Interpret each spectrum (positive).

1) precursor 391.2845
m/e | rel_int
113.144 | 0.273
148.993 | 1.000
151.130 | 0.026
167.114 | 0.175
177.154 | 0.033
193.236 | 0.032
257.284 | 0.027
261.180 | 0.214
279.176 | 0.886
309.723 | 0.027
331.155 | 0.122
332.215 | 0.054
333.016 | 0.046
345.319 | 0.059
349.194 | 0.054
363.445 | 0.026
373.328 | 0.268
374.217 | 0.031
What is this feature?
Tentative composition C24H39O4+. A better scan would help confirm this. Much of the strong signal is not assigned to this ion. tR 70.5 min.

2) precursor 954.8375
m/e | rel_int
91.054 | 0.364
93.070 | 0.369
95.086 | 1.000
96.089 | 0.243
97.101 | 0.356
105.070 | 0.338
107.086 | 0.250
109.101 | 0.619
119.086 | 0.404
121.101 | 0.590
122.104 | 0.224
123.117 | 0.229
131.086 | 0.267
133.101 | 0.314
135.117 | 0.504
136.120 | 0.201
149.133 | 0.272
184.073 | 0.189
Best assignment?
Tentative composition C61H110NO6+. tR 70.5 min.

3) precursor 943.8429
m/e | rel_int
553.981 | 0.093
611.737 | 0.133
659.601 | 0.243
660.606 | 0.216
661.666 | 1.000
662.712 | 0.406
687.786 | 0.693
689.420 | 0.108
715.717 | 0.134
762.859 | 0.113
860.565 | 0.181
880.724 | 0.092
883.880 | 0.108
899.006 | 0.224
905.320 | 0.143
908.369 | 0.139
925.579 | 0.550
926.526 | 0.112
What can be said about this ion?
Tentative composition C59H111N2O6+. Another ion of the same compound would help confirm this. tR 70.7 min.

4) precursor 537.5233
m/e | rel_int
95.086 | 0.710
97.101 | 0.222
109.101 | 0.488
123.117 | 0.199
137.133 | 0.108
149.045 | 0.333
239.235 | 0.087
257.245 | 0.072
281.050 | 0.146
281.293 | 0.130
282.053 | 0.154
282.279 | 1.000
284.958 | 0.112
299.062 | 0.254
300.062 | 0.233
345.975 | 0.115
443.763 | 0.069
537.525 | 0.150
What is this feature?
Small ions: 149.045 C5H9O5+, 123.117 C9H15+, 109.101 C8H13+, 97.101 C7H13+, 95.086 C7H11+. Formula: undetermined. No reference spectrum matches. tR 70.9 min.

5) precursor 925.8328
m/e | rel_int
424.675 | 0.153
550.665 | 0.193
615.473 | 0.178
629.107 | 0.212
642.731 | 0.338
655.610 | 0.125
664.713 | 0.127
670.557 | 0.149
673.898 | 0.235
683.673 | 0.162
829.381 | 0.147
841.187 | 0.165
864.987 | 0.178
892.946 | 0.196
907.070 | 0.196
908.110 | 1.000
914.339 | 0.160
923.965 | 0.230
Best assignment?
Tentative composition C59H109N2O5+. Another ion of the same compound would help confirm this. tR 71.2 min.

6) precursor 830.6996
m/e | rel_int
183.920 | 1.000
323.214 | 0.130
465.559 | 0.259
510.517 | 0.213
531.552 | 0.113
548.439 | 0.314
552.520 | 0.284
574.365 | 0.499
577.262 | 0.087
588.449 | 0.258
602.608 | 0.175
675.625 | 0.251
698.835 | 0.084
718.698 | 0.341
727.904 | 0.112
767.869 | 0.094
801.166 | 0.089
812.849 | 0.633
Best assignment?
Tentative composition C48H97NO7P+. A better scan would help confirm this. tR 71.3 min.

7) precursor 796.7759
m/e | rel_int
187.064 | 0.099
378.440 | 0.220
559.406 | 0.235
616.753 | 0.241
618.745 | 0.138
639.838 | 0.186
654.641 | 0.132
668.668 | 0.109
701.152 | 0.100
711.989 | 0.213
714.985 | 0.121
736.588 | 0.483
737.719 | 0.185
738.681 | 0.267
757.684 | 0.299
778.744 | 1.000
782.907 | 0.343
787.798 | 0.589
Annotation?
Tentative composition C50H102NO5+. A better scan would help confirm this. tR 71.7 min.

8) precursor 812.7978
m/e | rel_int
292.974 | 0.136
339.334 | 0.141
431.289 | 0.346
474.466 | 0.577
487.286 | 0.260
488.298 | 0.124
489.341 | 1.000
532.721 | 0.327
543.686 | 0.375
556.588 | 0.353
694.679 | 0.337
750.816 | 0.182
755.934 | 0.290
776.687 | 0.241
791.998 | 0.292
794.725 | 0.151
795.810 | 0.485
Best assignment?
Tentative composition C51H104NO5+. What was isolated is the M+2 isotope of that ion. tR 72.0 min.

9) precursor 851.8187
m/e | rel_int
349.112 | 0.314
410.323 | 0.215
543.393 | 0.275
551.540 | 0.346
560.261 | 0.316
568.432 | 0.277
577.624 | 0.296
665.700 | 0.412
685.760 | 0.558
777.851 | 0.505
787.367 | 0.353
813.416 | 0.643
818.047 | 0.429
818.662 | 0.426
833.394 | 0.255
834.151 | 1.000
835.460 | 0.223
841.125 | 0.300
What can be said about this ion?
Tentative composition C53H107N2O5+. Another ion of the same compound would help confirm this. tR 72.0 min.

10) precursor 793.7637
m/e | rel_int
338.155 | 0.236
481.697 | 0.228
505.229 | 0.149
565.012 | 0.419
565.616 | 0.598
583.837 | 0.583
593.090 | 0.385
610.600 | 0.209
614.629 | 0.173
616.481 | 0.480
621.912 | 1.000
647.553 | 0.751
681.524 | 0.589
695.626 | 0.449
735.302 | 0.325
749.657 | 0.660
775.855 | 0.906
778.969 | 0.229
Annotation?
Tentative composition C51H101O5+. Another ion of the same compound would help confirm this. tR 72.1 min.

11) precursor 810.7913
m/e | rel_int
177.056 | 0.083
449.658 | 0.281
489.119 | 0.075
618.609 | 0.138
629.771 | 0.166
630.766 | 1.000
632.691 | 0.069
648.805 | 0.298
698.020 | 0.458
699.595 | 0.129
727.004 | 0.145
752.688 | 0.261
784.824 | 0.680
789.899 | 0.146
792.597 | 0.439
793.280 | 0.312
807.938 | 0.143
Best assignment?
Tentative composition C51H104NO5+. A better scan would help confirm this. tR 72.2 min.

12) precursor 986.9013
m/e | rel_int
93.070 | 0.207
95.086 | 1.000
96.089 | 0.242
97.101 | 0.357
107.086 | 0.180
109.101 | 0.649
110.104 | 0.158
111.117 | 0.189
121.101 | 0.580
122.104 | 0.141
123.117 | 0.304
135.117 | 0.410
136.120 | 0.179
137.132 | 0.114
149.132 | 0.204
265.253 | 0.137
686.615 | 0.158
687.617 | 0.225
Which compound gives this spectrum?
Small ions: 149.132 C11H17+, 137.132 C10H17+, 135.117 C10H15+, 123.117 C9H15+, 121.101 C9H13+, 111.117 C8H15+, 109.101 C8H13+, 107.086 C8H11+, 97.101 C7H13+, 95.086 C7H11+, 93.070 C7H9+. Formula: undetermined. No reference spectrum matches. tR 72.2 min.

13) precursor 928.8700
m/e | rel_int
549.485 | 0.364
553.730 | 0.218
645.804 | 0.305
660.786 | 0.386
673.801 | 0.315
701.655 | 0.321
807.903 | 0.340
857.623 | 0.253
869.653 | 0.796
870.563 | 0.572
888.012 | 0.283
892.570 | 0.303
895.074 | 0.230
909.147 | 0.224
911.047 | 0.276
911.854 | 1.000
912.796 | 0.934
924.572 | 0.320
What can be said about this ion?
Tentative composition C60H114NO5+. Another ion of the same compound would help confirm this. tR 72.5 min.

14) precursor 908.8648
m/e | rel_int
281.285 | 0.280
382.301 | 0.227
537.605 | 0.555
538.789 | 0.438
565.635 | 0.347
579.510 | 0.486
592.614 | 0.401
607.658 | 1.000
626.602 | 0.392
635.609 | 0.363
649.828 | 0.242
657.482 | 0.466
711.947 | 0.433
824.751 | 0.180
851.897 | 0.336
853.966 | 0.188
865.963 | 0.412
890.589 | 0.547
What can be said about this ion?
Tentative composition C57H114NO6+. tR 72.7 min.

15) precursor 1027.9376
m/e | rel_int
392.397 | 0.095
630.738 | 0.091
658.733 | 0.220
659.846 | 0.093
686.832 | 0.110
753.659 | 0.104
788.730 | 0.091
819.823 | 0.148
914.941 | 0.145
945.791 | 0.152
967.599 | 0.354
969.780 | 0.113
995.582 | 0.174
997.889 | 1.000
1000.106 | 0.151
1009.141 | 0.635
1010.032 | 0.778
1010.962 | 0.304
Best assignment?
Tentative composition C65H123N2O6+. Another ion of the same compound would help confirm this. tR 72.8 min.

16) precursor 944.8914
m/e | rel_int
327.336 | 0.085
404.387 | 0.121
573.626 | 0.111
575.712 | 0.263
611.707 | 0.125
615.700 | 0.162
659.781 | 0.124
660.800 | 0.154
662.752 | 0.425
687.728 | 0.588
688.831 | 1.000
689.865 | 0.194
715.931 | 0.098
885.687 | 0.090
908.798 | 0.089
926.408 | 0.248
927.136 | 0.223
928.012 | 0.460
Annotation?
Tentative composition C61H116NO5+. What was isolated is the M+2 isotope of that ion. tR 72.8 min.

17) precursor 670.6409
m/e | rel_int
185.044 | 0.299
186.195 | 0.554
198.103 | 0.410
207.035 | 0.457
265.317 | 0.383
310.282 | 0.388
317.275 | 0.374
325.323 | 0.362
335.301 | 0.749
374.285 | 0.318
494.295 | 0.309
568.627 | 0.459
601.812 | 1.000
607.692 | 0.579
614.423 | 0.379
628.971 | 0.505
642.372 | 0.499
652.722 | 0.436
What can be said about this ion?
Tentative composition C45H82NO2+. What was isolated is the M+2 isotope of that ion. tR 72.9 min.

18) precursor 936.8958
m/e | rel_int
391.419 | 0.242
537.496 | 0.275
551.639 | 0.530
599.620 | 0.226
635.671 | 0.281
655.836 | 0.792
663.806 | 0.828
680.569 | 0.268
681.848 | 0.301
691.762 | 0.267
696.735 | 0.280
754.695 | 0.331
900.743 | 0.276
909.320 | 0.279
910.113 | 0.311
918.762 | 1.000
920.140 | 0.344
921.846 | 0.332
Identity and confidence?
The ion is C59H118NO6+. tR 73.3 min.

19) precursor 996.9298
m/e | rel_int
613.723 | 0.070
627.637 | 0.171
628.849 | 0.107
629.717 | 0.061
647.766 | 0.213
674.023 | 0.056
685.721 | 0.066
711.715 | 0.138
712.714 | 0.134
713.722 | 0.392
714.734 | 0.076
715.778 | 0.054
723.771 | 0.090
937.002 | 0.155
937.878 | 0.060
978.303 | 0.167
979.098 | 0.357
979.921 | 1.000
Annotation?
Tentative composition C65H122NO5+. Another ion of the same compound would help confirm this. tR 73.4 min.

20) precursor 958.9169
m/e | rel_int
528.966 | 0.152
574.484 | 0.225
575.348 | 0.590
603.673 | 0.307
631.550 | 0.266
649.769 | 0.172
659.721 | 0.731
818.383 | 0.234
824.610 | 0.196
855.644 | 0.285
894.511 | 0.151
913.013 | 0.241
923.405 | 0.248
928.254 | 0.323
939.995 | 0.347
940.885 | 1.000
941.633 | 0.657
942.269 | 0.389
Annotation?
Tentative composition C62H120NO5+. tR 73.4 min.

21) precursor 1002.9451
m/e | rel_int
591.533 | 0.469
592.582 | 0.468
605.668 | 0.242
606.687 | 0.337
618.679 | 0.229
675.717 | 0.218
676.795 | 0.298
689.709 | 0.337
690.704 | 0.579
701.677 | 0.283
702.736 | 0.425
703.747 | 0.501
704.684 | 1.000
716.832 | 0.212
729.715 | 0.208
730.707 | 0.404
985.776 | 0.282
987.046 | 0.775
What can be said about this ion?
Tentative composition C64H124NO6+. A better scan would help confirm this. tR 73.4 min.

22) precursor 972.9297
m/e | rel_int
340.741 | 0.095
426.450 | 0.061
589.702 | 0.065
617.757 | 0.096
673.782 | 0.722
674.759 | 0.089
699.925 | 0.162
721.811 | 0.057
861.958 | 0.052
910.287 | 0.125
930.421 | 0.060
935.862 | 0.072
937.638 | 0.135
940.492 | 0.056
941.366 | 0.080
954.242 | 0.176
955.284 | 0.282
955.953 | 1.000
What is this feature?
Tentative composition C63H122NO5+. A better scan would help confirm this. tR 73.5 min.

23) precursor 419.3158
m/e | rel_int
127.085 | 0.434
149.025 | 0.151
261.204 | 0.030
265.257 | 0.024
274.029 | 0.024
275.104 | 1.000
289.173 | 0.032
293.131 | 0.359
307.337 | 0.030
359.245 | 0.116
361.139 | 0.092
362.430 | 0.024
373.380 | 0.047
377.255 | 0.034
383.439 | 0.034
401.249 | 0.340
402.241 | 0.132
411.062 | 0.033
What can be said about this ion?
The ion is C26H43O4+. A better scan would help confirm this. Much of the strong signal is not assigned to this ion. tR 74.1 min.

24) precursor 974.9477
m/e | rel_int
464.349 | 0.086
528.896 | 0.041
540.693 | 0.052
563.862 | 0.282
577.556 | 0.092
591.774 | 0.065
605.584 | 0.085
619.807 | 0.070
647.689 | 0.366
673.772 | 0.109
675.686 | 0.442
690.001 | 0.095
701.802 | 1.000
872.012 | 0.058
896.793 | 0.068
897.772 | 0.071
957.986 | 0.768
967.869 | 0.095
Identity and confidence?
Tentative composition C63H124NO5+. tR 74.1 min.

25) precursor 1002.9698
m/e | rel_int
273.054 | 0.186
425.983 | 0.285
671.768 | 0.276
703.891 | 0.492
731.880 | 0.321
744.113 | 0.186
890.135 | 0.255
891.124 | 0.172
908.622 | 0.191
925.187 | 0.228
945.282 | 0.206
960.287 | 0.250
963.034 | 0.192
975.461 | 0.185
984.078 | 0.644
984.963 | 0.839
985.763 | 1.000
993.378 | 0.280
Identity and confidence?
Tentative composition C65H126NO5+. What was isolated is the M+2 isotope of that ion. tR 74.1 min.

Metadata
Source: Homo sapiens
Instrument: LTQ Orbitrap Velos
Sample: method: lipidomics LC-MS/MS, positive mode, C18 column, LTQ Orbitrap Velos; extract: MPLEx chloroform/methanol, organic phase (lipids); strain: Calu-3; treatment: pandemic H1N1 influenza virus (Cal04); material: cultured lung cells, lipid extract; time: 0 h
Data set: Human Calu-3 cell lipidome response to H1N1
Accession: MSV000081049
